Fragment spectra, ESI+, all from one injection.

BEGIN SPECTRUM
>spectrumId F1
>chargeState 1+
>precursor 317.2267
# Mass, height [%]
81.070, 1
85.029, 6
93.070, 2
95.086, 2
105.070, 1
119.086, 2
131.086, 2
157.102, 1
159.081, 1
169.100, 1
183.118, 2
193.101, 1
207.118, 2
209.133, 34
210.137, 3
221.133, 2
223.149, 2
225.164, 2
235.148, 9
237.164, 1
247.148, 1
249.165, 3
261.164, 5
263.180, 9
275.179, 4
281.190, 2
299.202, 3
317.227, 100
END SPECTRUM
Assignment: Precursor loses C3H6 to 275.179, C4H8 to 261.164. Best ion formula, uncertain: C24H29+. Confidence 0.52. Elutes at 276 s.

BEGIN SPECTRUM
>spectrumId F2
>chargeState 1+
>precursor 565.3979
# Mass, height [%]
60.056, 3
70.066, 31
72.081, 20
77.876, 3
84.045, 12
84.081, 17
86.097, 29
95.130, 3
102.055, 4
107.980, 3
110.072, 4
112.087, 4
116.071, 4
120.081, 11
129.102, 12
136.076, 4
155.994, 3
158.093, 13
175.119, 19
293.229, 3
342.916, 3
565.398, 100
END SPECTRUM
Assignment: Fragment formulas: 175.119 C6H15N4O2+, 86.097 C5H12N+, 72.081 C4H10N+, 70.066 C4H8N+. Tentatively Arg-CA, CC(CCC(=O)NC(CCCNC(=N)N)C(=O)O)C1CCC2C3C(O)CC4CC(O)CCC4(C)C3CC(O)C12C or a related isomer (C30H52N4O6, [M+H]+). Likely class: Steroids and steroid derivatives. Confidence 0.63. Elutes at 242 s.

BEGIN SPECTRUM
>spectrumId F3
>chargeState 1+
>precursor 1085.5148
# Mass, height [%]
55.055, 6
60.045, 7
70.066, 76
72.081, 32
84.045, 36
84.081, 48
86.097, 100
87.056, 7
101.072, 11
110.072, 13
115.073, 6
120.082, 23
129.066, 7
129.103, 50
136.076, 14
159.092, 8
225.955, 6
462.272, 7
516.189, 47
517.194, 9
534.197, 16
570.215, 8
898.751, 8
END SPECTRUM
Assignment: Small ions: 129.103 C6H13N2O+, 86.097 C5H12N+, 70.066 C4H8N+. Elutes at 250 s.

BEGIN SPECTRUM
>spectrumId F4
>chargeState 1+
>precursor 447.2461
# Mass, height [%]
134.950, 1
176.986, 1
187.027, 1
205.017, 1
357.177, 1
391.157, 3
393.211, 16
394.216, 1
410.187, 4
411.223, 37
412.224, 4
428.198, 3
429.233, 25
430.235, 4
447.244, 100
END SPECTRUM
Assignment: Best ion formula, uncertain: C28H32FN2O2+. This scan alone may not settle the call. Confidence 0.75. Elutes at 295 s.

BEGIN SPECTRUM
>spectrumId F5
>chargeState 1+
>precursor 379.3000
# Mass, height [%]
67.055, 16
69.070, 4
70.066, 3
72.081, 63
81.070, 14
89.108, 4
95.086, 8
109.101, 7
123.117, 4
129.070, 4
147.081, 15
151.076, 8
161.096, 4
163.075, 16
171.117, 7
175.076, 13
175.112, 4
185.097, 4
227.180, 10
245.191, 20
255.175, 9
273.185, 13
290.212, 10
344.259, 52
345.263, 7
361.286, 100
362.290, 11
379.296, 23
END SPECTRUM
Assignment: Small ions: 81.070 C6H9+, 72.081 C4H10N+, 67.055 C5H7+. Elutes at 271 s.

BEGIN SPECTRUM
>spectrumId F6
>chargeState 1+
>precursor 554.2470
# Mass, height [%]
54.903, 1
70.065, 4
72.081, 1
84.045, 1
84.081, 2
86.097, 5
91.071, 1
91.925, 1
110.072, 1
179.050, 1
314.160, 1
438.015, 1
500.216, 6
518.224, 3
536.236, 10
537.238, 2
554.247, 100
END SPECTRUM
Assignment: Precursor loses H2O to 536.236, 3 H2O to 500.216. Small ions: 86.097 C5H12N+, 84.081 C5H10N+, 70.065 C4H8N+. Candidate ion formulas, none certain: C27H37N3NaO8+, score 0.28. Elutes at 261 s.

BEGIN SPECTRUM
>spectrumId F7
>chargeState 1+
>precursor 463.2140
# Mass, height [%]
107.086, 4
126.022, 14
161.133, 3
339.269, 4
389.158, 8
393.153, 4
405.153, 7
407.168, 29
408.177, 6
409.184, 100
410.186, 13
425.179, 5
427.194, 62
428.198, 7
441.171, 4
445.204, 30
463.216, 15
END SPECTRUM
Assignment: Precursor loses H2O to 445.204, 2 H2O to 427.194, 3 H2O to 409.184. Elutes at 295 s.

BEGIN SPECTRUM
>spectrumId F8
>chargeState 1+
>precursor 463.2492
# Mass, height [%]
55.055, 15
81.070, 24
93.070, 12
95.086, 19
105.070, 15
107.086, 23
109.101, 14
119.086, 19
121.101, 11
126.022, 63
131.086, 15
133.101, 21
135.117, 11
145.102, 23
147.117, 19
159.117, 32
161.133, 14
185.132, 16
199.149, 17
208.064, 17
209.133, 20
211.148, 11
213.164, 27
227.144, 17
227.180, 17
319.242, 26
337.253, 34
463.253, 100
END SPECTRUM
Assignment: Small ions: 159.117 C12H15+, 145.102 C11H13+, 81.070 C6H9+. Elutes at 271 s.

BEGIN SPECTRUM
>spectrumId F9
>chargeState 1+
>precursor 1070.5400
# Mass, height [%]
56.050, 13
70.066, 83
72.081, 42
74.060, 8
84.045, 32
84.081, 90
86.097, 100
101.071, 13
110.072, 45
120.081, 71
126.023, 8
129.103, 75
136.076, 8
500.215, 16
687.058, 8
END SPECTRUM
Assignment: Best ion formula, uncertain: C50H76N11O13S+. Another ion of the same compound would help confirm this. Confidence 0.57. Elutes at 255 s.

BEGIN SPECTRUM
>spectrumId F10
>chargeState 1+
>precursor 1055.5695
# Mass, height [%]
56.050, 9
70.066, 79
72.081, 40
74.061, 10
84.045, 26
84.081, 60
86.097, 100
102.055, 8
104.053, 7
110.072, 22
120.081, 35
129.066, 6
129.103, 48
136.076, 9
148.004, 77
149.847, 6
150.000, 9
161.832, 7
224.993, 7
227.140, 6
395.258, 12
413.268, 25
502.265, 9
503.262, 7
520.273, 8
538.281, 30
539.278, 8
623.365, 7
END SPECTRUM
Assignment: Best ion formula, uncertain: C52H90N2NaO14S2+. The selected precursor is its M+2 isotope peak. Confidence 0.73. Elutes at 254 s.

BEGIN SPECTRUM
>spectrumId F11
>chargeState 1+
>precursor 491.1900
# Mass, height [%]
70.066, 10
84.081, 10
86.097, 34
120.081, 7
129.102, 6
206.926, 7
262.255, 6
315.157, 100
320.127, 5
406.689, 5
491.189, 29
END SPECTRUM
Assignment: Precursor loses C6H8O6 to 315.157. Small ions: 86.097 C5H12N+, 84.081 C5H10N+, 70.066 C4H8N+. Elutes at 245 s.

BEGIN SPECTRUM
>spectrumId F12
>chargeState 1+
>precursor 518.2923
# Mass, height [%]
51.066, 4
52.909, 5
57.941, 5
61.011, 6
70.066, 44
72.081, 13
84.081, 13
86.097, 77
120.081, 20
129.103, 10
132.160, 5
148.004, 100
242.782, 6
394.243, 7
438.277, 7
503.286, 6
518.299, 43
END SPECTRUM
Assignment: Best ion formula, uncertain: C27H45NNaO5S+. Confidence 0.54. Elutes at 243 s.
Chance of each structure for C27H45NO5S [M+Na]+: CC(CCC(=O)NCCS(=O)(=O)O)C1CCC2C3CCC4CC(C=O)CCC4(C)C3CCC12C (in silico): 0.17; other: 0.83

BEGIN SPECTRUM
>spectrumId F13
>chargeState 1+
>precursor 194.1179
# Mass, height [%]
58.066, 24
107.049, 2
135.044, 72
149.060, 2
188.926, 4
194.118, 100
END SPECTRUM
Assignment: Precursor loses C3H9N to 135.044. Assigned ions: 135.044 C8H7O2+, 58.066 C3H8N+. [M]+ of C11H16NO2; best candidate, uncertain: (4-carboxyphenyl)methyl-trimethylazanium, C[N+](C)(C)Cc1ccc(C(=O)O)cc1. Confidence 0.58. Elutes at 239 s.
Chance of each structure for C11H16NO2 [M]+: (4-carboxyphenyl)methyl-trimethylazanium, C[N+](C)(C)Cc1ccc(C(=O)O)cc1: 0.58; (3-carboxyphenyl)methyl-trimethylazanium, C[N+](C)(C)Cc1cccc(C(=O)O)c1: 0.06; other: 0.36

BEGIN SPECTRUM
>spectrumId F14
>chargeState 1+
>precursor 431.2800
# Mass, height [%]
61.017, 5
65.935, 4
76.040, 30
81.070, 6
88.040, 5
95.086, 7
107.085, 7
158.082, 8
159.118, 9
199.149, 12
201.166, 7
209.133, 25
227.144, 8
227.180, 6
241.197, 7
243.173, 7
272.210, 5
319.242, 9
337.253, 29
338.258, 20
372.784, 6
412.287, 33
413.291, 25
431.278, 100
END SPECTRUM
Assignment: Best ion formula, uncertain: C26H39O5+. Another ion of the same compound would help confirm this. Elutes at 270 s.

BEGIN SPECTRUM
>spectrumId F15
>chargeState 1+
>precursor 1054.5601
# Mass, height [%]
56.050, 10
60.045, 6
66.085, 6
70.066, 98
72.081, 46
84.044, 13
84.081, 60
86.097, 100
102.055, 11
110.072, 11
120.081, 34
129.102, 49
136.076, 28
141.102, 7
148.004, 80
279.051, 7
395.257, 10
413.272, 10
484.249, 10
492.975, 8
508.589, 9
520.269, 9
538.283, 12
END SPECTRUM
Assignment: Small ions: 86.097 C5H12N+, 84.081 C5H10N+, 70.066 C4H8N+. Elutes at 261 s.

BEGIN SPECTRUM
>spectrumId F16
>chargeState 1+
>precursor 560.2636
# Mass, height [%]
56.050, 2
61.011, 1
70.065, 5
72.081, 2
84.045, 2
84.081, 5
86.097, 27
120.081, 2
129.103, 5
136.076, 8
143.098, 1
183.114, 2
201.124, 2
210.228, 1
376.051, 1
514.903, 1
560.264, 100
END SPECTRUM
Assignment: Small ions: 136.076 C8H10NO+, 129.103 C6H13N2O+, 86.097 C5H12N+. Elutes at 262 s.

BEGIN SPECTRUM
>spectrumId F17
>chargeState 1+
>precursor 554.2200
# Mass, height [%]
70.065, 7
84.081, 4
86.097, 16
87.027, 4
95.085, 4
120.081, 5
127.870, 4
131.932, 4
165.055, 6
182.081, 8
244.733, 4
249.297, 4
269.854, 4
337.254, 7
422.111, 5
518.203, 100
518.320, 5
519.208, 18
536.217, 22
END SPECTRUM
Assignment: Small ions: 120.081 C8H10N+, 86.097 C5H12N+, 70.065 C4H8N+. Elutes at 283 s.

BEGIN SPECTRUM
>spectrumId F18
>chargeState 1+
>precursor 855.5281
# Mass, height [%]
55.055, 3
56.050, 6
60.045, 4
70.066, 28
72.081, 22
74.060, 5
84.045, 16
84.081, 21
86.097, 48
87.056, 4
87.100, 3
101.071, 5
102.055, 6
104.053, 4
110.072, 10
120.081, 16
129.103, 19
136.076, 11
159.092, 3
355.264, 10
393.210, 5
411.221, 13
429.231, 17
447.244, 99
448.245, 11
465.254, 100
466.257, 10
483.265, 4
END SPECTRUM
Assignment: Small ions: 86.097 C5H12N+, 72.081 C4H10N+, 70.066 C4H8N+. Elutes at 296 s.

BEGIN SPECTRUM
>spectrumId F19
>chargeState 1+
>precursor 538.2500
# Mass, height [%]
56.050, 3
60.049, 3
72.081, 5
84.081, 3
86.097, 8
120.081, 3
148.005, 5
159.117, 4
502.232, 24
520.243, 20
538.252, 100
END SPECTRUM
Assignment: Small ions: 159.117 C12H15+, 86.097 C5H12N+, 72.081 C4H10N+. Elutes at 280 s.

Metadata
Species: Mus musculus
Instrument: Q Exactive
Extract: methanol-water (1:1)
Method: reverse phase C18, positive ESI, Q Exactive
Data set: ABX 3D Mouse Plates 1-16
Keywords: 3DMouse
Accession: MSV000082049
